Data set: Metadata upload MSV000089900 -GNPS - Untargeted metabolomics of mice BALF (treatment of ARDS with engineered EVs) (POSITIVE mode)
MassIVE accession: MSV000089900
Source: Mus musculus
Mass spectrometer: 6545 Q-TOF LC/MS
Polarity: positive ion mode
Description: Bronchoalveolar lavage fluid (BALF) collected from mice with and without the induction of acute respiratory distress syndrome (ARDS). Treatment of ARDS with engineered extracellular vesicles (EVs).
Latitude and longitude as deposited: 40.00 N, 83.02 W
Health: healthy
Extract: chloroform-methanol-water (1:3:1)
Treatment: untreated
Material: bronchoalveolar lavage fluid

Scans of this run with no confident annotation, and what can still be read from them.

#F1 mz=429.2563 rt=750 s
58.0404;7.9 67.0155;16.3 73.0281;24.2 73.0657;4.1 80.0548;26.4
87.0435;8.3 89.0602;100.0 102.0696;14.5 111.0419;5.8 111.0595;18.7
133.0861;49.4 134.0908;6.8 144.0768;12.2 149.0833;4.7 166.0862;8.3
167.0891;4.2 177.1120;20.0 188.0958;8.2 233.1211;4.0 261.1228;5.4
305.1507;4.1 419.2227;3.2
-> Not annotated.

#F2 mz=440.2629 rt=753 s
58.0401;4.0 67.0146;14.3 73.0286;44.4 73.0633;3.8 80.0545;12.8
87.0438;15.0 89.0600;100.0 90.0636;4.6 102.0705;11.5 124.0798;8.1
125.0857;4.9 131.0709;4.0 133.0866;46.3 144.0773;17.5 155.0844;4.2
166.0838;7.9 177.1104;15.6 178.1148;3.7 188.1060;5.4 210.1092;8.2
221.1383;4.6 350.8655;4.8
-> Candidate ion formulas, none certain: C21H39NNaO7+, score 0.11.

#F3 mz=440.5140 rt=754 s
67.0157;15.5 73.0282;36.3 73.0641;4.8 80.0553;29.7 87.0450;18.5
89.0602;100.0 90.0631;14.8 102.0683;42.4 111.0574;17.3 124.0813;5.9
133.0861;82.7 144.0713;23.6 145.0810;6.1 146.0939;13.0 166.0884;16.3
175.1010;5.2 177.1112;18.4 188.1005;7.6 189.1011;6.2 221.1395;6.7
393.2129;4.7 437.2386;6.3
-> Unknown.

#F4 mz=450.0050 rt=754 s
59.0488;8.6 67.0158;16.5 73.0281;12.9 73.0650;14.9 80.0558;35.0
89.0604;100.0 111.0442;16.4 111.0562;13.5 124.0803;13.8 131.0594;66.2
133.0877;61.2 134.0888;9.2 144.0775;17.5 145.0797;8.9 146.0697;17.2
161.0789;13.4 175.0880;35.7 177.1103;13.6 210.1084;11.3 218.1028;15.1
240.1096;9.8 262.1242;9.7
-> No annotation.

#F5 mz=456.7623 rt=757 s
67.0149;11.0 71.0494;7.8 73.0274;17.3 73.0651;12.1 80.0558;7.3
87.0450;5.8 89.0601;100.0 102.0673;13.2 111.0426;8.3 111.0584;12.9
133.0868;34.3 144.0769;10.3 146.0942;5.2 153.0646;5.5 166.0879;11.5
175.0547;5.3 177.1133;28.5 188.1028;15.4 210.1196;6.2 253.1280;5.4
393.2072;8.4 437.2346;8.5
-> Unassigned.

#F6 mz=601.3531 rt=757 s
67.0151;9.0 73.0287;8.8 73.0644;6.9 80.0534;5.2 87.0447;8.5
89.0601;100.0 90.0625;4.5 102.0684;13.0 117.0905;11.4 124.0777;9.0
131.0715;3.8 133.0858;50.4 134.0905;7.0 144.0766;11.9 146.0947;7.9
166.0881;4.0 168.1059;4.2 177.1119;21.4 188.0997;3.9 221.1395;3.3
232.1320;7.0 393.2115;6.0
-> No annotation.

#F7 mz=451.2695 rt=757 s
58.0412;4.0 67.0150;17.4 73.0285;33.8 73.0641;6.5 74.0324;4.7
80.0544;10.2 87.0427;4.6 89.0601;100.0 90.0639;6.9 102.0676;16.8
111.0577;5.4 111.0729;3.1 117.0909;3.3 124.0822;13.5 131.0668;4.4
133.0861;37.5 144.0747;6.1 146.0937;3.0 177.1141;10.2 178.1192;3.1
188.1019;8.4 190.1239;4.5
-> No annotation.

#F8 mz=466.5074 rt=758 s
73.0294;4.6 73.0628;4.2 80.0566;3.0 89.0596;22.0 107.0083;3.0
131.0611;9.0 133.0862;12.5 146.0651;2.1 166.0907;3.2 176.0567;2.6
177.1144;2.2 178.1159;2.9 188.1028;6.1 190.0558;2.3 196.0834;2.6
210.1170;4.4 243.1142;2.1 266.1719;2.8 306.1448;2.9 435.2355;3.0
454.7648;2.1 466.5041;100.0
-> Not annotated.

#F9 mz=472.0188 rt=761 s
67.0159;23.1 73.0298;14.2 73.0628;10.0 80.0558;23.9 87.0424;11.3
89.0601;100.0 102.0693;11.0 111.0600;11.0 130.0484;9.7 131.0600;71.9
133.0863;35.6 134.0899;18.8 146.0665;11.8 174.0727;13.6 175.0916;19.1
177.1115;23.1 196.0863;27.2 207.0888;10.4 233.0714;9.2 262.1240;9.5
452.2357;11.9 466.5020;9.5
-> Unknown.

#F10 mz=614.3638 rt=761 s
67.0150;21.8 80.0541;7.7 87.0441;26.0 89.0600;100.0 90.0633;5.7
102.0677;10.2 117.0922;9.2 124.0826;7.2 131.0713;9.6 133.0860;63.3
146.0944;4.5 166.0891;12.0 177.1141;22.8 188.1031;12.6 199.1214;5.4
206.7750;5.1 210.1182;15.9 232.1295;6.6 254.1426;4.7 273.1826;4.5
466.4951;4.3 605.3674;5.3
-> No confident match or formula.

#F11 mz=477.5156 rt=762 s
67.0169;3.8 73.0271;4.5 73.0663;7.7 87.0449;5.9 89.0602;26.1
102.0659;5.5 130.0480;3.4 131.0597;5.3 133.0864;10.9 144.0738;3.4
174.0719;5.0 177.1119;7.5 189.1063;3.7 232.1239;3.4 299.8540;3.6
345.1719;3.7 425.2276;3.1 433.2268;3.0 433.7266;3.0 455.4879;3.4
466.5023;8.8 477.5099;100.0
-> Unassigned.

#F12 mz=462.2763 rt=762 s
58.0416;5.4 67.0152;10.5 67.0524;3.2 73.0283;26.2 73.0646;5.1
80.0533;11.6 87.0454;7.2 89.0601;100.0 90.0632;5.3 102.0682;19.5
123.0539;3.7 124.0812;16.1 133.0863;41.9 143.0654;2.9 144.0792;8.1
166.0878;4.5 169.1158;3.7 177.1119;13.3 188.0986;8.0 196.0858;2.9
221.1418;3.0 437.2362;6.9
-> Not annotated.

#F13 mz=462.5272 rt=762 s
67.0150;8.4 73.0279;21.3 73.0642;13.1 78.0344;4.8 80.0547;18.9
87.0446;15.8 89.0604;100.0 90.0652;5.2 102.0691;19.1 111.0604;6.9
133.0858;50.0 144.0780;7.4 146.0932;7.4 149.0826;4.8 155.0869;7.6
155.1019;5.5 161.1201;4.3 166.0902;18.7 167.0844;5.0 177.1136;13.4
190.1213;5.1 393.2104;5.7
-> No confident match or formula.

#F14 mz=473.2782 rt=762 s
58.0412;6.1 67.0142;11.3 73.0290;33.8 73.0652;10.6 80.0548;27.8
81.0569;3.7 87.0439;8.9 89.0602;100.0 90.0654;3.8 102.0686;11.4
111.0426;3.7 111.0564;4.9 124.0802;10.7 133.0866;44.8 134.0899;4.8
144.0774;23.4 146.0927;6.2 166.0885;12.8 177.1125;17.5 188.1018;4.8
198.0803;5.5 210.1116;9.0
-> No confident match or formula.

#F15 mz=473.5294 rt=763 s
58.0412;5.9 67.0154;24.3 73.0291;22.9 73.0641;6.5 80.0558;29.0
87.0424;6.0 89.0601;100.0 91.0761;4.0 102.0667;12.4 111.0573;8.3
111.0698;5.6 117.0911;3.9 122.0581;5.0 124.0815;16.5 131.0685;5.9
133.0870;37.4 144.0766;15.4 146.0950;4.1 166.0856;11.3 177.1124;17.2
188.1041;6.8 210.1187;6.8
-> Not annotated.

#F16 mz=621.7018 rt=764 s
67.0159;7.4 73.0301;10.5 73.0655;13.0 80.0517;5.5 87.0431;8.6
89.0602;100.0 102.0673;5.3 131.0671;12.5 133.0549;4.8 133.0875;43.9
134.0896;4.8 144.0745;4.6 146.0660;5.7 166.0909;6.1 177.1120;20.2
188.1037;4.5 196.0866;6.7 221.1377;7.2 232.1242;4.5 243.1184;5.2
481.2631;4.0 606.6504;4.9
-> Unknown.

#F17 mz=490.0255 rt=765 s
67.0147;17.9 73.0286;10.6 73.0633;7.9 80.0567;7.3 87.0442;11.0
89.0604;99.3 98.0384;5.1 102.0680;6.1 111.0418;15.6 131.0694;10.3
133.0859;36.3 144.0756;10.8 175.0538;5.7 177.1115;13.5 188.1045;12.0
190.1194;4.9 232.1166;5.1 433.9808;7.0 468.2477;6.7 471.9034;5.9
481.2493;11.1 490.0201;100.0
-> Candidate ion formulas, none certain: C12H18N3O14P2+, score 0.10.

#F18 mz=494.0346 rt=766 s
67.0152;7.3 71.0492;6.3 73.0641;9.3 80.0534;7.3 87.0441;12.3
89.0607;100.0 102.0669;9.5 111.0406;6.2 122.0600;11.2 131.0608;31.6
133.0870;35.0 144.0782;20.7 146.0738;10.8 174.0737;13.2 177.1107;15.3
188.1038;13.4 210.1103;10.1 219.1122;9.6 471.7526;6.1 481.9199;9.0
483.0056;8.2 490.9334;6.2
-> No annotation.

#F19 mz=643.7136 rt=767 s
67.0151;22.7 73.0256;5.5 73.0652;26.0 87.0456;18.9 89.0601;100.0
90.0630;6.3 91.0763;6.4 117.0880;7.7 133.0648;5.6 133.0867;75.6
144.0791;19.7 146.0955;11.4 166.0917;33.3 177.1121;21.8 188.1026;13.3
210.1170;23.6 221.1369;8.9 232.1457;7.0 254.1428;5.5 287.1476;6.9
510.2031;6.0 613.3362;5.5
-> No confident match or formula.

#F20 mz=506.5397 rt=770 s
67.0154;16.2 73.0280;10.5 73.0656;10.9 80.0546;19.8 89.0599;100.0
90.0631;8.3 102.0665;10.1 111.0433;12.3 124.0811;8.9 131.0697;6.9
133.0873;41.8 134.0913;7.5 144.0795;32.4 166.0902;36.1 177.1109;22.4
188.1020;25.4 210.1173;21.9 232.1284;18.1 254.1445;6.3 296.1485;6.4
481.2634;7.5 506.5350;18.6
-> No annotation.

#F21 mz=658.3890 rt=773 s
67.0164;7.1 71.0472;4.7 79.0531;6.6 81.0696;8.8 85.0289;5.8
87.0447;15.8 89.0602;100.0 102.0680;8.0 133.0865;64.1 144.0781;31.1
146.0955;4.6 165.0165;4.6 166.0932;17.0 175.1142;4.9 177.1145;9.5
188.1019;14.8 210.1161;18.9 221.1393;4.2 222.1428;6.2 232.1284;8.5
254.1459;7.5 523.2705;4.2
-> Unassigned.

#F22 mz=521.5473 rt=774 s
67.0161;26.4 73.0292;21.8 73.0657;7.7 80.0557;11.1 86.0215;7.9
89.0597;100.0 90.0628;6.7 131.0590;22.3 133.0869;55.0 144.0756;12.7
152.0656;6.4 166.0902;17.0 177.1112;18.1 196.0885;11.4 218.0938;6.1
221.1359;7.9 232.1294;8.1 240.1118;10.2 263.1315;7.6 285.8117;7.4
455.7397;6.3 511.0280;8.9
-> Unknown.
